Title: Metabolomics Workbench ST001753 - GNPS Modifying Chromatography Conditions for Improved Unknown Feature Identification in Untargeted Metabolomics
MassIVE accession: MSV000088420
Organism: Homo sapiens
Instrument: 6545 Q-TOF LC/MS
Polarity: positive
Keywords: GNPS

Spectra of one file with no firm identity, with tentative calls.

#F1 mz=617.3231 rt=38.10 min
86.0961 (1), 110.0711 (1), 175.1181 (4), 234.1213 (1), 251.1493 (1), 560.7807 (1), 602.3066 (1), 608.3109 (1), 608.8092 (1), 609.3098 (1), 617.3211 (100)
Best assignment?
Small ions: 110.0711 C5H8N3+, 86.0961 C5H12N+.

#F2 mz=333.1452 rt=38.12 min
96.0437 (14, C5H6NO+), 136.0754 (30, C8H10NO+), 138.0546 (18, C7H8NO2+), 148.0752 (32, C9H10NO+), 162.0910 (18, C10H12NO+), 174.0907 (57, C11H12NO+), 188.0712 (23), 188.1047 (11), 190.0853 (28, C11H12NO2+), 191.0808 (100, C10H11N2O2+), 191.1146 (17), 212.0905 (19, C10H14NO4+), 215.1172 (49, C13H15N2O+), 216.1010 (46, C13H14NO2+), 231.1109 (34), 232.1197 (12, C13H16N2O2+•), 243.1097 (17, C11H17NO5+•), 269.1275 (29, C16H17N2O2+ loss of CH2O2 + H2O), 287.1392 (12, C16H19N2O3+ loss of CH2O2), 297.1220 (13, C17H17N2O3+ loss of 2 H2O), 315.1326 (31, C17H19N2O4+ loss of H2O), 333.1416 (27, precursor)
Best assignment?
Ion C17H21N2O5+, likely [M+H]+ of C17H20N2O5; structure open. Estimated probability 0.87.

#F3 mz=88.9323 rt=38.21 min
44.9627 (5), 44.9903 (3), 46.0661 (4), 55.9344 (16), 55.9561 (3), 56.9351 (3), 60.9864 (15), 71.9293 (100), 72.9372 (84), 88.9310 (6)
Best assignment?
Reads as inorganic or metal-containing ion. Estimated probability 0.80.

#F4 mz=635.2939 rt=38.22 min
110.0706 (5, C5H8N3+), 159.0894 (3), 166.0598 (13, C7H8N3O2+), 223.1553 (5, C11H19N4O+), 234.1236 (14, C12H16N3O2+), 251.1482 (47, C11H23O6+), 252.1507 (6), 324.1387 (3, C23H18NO+), 368.1210 (2, C14H18N5O7+), 385.1482 (10), 437.2243 (12, C18H29N8O5+), 453.1862 (2, C22H25N6O5+), 494.7209 (2), 509.7175 (6), 510.2179 (3), 522.2083 (7, C25H28N7O6+), 607.2945 (3, C30H39N8O6+ loss of CO), 617.2805 (3, C31H37N8O6+ loss of H2O), 619.7900 (4), 621.2881 (5), 625.7889 (3), 635.2921 (100, precursor)
Identity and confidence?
Tentative composition C31H39N8O7+. Estimated probability 0.67.

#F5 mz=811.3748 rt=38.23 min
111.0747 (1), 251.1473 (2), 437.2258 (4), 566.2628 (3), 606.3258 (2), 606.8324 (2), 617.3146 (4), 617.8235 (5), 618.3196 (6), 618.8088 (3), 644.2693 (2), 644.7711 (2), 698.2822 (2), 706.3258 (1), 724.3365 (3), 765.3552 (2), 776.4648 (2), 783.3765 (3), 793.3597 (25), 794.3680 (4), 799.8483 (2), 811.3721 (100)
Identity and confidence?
Precursor loses H2O to 793.3597, CO to 783.3765.

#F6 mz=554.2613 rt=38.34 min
70.0652 (16, C4H8N+), 157.0958 (4), 166.0865 (2), 167.0786 (2), 177.1000 (4), 185.0904 (8), 205.0968 (5, C11H13N2O2+), 263.1378 (100, C14H19N2O3+), 264.1389 (5), 292.1267 (4), 332.1598 (6, C17H22N3O4+), 350.1694 (19, C17H24N3O5+), 536.2462 (5)
Annotation?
[M+H]+ of C28H35N5O7; probably NCC(=O)NC(Cc1ccccc1)C(=O)NC(CO)C(=O)N1CCCC1C(=O)NC(Cc1ccccc1)C(=O)O or a near isomer. Likely class: Polypeptides. Estimated probability 0.77.
Ranked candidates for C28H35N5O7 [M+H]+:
  NCC(=O)NC(Cc1ccccc1)C(=O)NC(CO)C(=O)N1CCCC1C(=O)NC(Cc1ccccc1)C(=O)O (0.77)
  other (0.23)

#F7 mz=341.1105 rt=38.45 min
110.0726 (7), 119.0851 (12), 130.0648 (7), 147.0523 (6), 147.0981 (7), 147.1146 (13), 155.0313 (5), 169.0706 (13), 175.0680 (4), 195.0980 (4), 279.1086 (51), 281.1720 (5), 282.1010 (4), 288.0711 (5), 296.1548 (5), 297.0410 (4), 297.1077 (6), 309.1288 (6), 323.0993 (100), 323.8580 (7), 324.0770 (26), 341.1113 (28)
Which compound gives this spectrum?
Precursor loses H2O to 323.0993. Ranked ion formulas (unconfirmed): C16H18N2NaO5+ (70% of fragment height). If right, neutral C16H18N2O5, [M+Na]+. If C16H18N2NaO5+: fragment formulas: 323.0993 C16H16N2NaO4+, 279.1086 C15H16N2NaO2+, 175.0680 C4H12N2NaO4+, 155.0313 C5H8NaO4+, 147.0523 C6H8N2NaO+, 130.0648 C9H8N+, 119.0851 C9H11+.

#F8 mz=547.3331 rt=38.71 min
45.0341 (44, C2H5O+), 87.0442 (11, C4H7O2+), 89.0599 (100, C4H9O2+ from *CCOCCO), 131.0697 (4, C6H11O3+), 133.0858 (68, C6H13O3+ from *CCOCCOCCO), 134.0890 (3), 175.0945 (2), 177.1112 (21, C8H17O4+ from *CCOCCOCCOCCO), 221.1375 (4), 265.1631 (3), 547.3293 (2, precursor)
Which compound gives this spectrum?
[M+H]+ of C24H50O13, probably dodecaethylene glycol, OCCOCCOCCOCCOCCOCCOCCOCCOCCOCCOCCOCCO. Likely class: Organooxygen compounds. Estimated probability 0.82.
Ranked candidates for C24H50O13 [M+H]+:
  dodecaethylene glycol, OCCOCCOCCOCCOCCOCCOCCOCCOCCOCCOCCOCCO (0.82)
  other (0.18)

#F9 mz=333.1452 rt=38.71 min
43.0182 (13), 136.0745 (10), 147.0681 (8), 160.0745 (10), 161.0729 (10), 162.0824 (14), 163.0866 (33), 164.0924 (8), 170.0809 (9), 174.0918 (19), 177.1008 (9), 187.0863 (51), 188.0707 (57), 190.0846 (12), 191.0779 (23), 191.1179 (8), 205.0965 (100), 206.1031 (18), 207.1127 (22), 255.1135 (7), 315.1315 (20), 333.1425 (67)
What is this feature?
Likely calcium adduct ion: CaC11H25N4O5+. Estimated probability 0.60.

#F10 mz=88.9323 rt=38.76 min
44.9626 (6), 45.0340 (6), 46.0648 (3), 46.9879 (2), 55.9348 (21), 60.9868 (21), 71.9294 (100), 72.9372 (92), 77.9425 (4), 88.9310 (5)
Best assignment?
Reads as inorganic or metal-containing ion. Estimated probability 0.80.

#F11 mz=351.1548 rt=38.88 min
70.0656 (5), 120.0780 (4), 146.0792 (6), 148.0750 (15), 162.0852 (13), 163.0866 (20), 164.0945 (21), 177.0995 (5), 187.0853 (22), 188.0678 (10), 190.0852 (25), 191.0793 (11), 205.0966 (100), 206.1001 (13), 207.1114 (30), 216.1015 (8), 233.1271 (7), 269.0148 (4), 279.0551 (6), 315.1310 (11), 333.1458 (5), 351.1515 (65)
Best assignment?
Precursor loses C6H10O4 to 205.0966, C8H13NO5 to 148.0750.

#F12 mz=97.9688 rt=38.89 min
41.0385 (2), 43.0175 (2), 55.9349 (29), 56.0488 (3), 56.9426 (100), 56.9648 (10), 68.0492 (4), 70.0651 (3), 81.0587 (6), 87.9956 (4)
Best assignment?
Reads as inorganic or metal-containing ion. Estimated probability 0.80.

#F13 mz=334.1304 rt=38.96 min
43.0176 (19, C2H3O+), 55.0184 (6, C3H3O+), 120.0796 (4, C8H10N+), 129.0520 (5), 134.0589 (16, C8H8NO+), 135.0601 (4), 136.0751 (56, C8H10NO+), 146.0596 (5, C9H8NO+), 162.0543 (100, C9H8NO2+), 175.0878 (5), 175.1320 (5), 188.0712 (27), 189.0722 (12), 201.0341 (4), 205.0260 (5), 205.0956 (6), 206.0814 (48, C11H12NO3+), 207.0958 (6), 212.1123 (4), 274.1082 (15), 299.1053 (4), 319.1531 (4)
What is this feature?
Tentative composition C17H20NO6+. This ion alone may not settle the call. Estimated probability 0.51.

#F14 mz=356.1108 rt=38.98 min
84.0450 (13, C4H6NO+), 85.0304 (16), 97.0671 (9), 99.0815 (17), 110.0729 (13), 148.1214 (9), 150.0286 (31), 151.0345 (16), 163.1462 (7), 186.0562 (25), 214.0464 (12, C10H9NNaO3+), 228.0620 (56, C11H11NNaO3+), 229.0693 (100, C10H13O6+), 262.9467 (7), 276.1567 (14), 277.0619 (7), 292.8842 (11), 295.0690 (12), 311.2978 (10), 328.9372 (10), 338.0927 (12), 356.1117 (26, precursor)
What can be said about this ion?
Tentative composition C17H19NNaO6+. Estimated probability 0.52.

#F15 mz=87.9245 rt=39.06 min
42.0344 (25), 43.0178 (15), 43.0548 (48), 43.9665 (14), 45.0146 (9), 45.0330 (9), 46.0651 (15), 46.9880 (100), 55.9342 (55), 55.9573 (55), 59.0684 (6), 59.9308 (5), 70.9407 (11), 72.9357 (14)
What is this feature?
No annotation.

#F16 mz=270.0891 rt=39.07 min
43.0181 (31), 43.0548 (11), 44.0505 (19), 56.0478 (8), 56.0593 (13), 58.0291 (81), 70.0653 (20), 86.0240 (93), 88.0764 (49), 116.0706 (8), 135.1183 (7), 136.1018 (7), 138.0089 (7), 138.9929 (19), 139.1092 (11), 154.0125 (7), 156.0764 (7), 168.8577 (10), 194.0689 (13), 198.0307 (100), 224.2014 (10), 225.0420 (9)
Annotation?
Ranked ion formulas (unconfirmed): C12H17NO4P+ (59% of fragment height). If right, neutral C12H16NO4P, [M+H]+. If C12H17NO4P+: fragments: 198.0307 C8H9NO3P+, 88.0764 C4H10NO+, 70.0653 C4H8N+, 58.0291 C2H4NO+, 43.0548 C3H7+, 43.0181 C2H3O+.

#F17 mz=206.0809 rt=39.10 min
42.0336 (3), 43.0187 (100, C2H3O+), 44.0498 (4, C2H6N+), 58.0635 (4), 93.0681 (4), 100.1094 (3), 105.0544 (3), 105.0685 (7), 107.0707 (2), 108.0797 (44, C7H10N+ loss of C4H2O3), 134.9130 (3), 135.0678 (8), 136.0750 (100, C8H10NO+ loss of C3H2O2), 137.0711 (11), 159.0906 (7), 160.0734 (7), 160.1049 (5), 162.1257 (2), 163.0608 (3), 164.0890 (4), 170.0578 (5), 188.0683 (11)
Annotation?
Tentative composition C11H12NO3+. The call may need more than this one scan. Estimated probability 0.83.

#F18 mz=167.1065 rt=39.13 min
42.0339 (24), 43.0180 (18, C2H3O+), 55.0541 (73, C4H7+), 57.0336 (34, C3H5O+), 67.0542 (22, C5H7+), 69.0691 (45, C5H9+ loss of C5H6O2), 77.0378 (46, C6H5+ loss of C4H10O2), 79.0546 (100, C6H7+ loss of C4H8O2), 83.0490 (26, C5H7O+ loss of C5H8O), 91.0548 (22, C7H7+ loss of C3H8O2), 93.0329 (27, C6H5O+ loss of C4H10O), 93.0704 (68, C7H9+ loss of C3H6O2), 95.0863 (43), 97.9678 (28), 105.0705 (57, C8H9+ loss of C2H6O2), 106.9725 (24), 107.0860 (75, C8H11+ loss of C2H4O2), 116.0612 (16, C9H8+•), 120.9535 (24), 121.1007 (43, C9H13+ loss of CH2O2), 149.0583 (17), 152.0589 (29)
Annotation?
Ion C10H15O2+, likely [M+H]+ of C10H14O2; structure open. Estimated probability 0.72.

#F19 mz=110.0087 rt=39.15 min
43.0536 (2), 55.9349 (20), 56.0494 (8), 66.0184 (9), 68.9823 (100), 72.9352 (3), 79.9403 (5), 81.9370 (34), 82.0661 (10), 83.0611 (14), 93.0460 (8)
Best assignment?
Reads as inorganic or metal-containing ion. Estimated probability 0.80.

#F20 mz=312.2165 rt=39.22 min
55.0539 (3), 60.0811 (13, C3H10N+), 67.0543 (3), 81.0697 (4), 84.0443 (3), 85.0285 (100, C4H5O2+), 86.0301 (3), 102.0911 (3), 109.1008 (8, C8H13+), 131.0309 (2), 133.1000 (5, C10H13+), 144.0997 (6), 149.0031 (2), 151.1126 (3), 169.1194 (2), 253.1385 (4), 295.1703 (2), 312.2151 (15, precursor)
Annotation?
Ion formula C17H30NO4+; adduct and structure open. Likely class: Fatty Acyls. Estimated probability 1.00.

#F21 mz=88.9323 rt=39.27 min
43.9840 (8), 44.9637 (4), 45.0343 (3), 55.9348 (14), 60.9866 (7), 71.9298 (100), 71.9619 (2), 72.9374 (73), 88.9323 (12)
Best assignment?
Reads as inorganic or metal-containing ion. Estimated probability 0.80.

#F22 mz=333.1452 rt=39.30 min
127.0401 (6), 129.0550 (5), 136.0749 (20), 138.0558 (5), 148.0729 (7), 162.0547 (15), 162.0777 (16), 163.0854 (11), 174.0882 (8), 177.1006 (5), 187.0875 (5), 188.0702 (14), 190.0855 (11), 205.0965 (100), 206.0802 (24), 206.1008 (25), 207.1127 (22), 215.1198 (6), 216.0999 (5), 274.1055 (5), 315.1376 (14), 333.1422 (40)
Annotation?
Likely calcium adduct ion: CaC11H25N4O5+. Estimated probability 0.60.
